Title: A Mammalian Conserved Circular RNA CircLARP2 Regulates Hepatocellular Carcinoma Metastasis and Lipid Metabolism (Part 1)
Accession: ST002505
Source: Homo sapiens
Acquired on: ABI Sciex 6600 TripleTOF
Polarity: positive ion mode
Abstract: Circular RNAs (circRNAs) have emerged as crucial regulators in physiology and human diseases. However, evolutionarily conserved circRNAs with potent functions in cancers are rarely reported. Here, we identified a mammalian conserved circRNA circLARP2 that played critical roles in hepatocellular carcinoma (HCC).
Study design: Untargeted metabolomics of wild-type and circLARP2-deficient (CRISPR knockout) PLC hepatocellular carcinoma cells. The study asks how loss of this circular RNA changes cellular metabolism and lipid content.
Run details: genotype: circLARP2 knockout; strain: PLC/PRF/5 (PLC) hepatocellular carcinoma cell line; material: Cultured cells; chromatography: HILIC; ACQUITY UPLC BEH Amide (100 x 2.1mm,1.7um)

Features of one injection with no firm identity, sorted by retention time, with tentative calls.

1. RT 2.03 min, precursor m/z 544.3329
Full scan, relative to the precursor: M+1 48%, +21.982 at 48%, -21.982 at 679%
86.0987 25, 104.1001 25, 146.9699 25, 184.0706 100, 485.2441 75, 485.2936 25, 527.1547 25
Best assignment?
Tentative composition C28H51NO7P+. A better scan would help confirm this.

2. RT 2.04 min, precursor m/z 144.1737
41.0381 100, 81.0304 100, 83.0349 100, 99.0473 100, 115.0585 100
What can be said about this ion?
Tentative composition C9H22N+. The spectrum may be mixed.

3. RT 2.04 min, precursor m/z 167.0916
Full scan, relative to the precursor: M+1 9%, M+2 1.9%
54.0358 6, 81.0443 100 = C4H5N2+, 122.0702 18 = C6H8N3+, 139.0970 11 = C6H11N4+
Identity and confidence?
[M+H]+ of C7H10N4O; best candidate, uncertain: 4-amino-5-formamidomethyl-2-methylpyrimidine, Cc1ncc(CNC=O)c(N)n1.
Possible structures for C7H10N4O [M+H]+ (probability): 4-amino-5-formamidomethyl-2-methylpyrimidine, Cc1ncc(CNC=O)c(N)n1 66% | something else 34%

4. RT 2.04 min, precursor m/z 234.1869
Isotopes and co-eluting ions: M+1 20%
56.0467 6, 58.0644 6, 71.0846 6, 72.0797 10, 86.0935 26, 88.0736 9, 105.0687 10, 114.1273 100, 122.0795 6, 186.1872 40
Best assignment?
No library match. No formula scored well. By mass alone: 114.1273 C7H16N+, 72.0797 C4H10N+, 71.0846 C5H11+, 58.0644 C3H8N+.

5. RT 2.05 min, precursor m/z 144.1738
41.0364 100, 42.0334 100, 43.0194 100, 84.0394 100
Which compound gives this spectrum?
Tentative composition C9H22N+. The spectrum may be mixed.

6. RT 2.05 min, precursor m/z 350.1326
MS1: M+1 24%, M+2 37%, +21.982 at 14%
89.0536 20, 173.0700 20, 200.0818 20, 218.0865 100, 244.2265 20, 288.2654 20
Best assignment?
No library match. Ranked ion formulas (unconfirmed): C20H20N3OS+ (score 0.14, explains 59%).

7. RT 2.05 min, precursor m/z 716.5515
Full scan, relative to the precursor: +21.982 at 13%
184.0727 100 = C5H15NO4P+, 476.3184 6, 575.5081 20 = C37H67O4+, 575.5350 16
Which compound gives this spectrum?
The ion is C40H79NO7P+. A better scan would help confirm this.

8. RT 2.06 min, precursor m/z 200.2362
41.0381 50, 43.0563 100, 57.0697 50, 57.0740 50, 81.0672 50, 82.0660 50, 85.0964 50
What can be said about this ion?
The ion is C13H30N+. A better scan would help confirm this. Some main peaks are unassigned, so the spectrum may be mixed.

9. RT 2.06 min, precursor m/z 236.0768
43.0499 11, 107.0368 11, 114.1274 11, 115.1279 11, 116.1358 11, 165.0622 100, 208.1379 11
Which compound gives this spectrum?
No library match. Ranked ion formulas (unconfirmed): C9H18NO2S2+ (score 0.29, explains 56%). The spectrum may be mixed.

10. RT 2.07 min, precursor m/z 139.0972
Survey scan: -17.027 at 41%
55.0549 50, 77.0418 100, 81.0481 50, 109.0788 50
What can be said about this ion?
Tentative composition C6H11N4+. Possibly formed in the source. Some main peaks are unassigned, so the spectrum may be mixed.

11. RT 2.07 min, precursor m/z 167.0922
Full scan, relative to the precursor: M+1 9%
54.0337 7 = C3H4N+, 81.0431 100 = C4H5N2+, 122.0702 17 = C6H8N3+, 139.0954 7
What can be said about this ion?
[M+H]+ of C7H10N4O; best candidate, uncertain: 4-amino-5-formamidomethyl-2-methylpyrimidine, Cc1ncc(CNC=O)c(N)n1.
Possible structures for C7H10N4O [M+H]+ (probability): 4-amino-5-formamidomethyl-2-methylpyrimidine, Cc1ncc(CNC=O)c(N)n1 66% | something else 34%

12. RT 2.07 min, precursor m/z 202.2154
41.0417 11, 44.0495 16 = C2H6N+, 55.0559 5, 57.0697 16 = C4H9+, 58.0591 5, 60.0416 5, 62.0596 63 = C2H8NO+, 69.0672 5, 81.0393 5, 81.0696 16 = C6H9+, 84.0831 21, 85.0640 21 = C5H9O+, 85.0717 5, 88.0710 5, 102.0926 100 = C5H12NO+, 104.0471 5, 123.1127 11, 123.1220 5
Identity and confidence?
Tentative composition C12H28NO+. The spectrum may be mixed.

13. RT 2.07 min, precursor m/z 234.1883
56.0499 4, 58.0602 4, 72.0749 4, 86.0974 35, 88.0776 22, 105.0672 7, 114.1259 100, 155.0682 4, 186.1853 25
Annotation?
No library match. No formula scored well. Precursor loses CH4S to 186.1853. By mass alone: 86.0974 C5H12N+. Possible markers: 86.0974 (leucine or isoleucine immonium).

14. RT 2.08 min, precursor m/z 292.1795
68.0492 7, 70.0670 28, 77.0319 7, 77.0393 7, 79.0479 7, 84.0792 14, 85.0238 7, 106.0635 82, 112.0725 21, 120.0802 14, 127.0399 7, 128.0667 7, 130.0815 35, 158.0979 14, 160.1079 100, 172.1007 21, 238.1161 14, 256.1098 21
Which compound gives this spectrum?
Tentative composition C19H22N3+. Some main peaks are unassigned, so the spectrum may be mixed.

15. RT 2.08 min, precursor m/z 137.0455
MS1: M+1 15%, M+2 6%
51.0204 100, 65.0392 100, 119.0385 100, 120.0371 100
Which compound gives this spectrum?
The ion is C5H5N4O+. A better scan would help confirm this.

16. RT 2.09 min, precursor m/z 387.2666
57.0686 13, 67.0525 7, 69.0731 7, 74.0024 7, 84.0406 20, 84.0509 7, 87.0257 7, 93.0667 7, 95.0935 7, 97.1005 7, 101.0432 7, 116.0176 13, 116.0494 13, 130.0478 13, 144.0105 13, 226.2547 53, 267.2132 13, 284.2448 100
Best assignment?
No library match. Ranked ion formulas (unconfirmed): C20H39N2O3S+ (score 0.37, explains 78%). By mass alone: 97.1005 C7H13+, 57.0686 C4H9+.

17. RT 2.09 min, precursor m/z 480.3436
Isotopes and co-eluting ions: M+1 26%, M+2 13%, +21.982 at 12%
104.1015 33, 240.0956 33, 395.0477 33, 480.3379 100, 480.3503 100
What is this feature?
Tentative composition C24H51NO6P+. A better scan would help confirm this.

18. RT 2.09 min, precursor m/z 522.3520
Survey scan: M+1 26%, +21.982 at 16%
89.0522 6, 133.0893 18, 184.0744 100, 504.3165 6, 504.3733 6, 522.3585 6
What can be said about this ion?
Tentative composition C26H53NO7P+.

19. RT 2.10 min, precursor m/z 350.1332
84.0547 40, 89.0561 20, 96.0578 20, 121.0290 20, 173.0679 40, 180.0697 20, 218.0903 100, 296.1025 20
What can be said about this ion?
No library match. Ranked ion formulas (unconfirmed): C16H20N3O6+ (score 0.51, explains 90%). The first would be C16H19N3O6 as [M+H]+. Assuming C16H20N3O6+: fragments: 296.1025 C16H14N3O3+, 121.0290 C7H5O2+, 84.0547 C3H6N3+. Precursor loses 3 H2O to 296.1025, C5H8O4 to 218.0903.

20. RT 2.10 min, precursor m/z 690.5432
184.0723 100 = C5H15NO4P+, 480.3652 6, 549.4832 39, 549.5195 16, 631.3331 6, 690.5441 68 = precursor
Annotation?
Tentative composition C38H77NO7P+.

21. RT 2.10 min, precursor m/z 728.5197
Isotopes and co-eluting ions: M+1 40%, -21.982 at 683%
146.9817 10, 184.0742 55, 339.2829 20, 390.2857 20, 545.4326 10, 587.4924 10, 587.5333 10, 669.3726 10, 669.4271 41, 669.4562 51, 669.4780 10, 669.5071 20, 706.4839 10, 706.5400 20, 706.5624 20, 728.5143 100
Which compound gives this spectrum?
Tentative composition C40H75NO8P+. This spectrum alone may not be enough to confirm it.

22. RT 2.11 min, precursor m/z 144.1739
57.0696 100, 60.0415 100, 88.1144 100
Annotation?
Tentative composition C9H22N+.

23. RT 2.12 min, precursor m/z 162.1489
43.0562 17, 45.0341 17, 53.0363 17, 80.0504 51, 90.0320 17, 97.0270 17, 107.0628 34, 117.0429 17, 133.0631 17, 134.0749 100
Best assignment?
Tentative composition C8H20NO2+. Some main peaks are unassigned, so the spectrum may be mixed. The spectrum may be mixed.

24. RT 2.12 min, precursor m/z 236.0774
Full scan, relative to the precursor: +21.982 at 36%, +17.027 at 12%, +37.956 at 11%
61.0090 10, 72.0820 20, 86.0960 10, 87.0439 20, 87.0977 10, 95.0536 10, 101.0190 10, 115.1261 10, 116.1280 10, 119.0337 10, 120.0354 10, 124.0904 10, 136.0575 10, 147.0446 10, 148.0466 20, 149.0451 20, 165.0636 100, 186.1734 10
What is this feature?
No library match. No formula scored well. By mass alone: 87.0439 C4H7O2+, 86.0960 C5H12N+, 72.0820 C4H10N+.

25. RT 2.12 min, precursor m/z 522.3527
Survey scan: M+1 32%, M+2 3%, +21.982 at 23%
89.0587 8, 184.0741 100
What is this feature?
Tentative composition C26H53NO7P+.
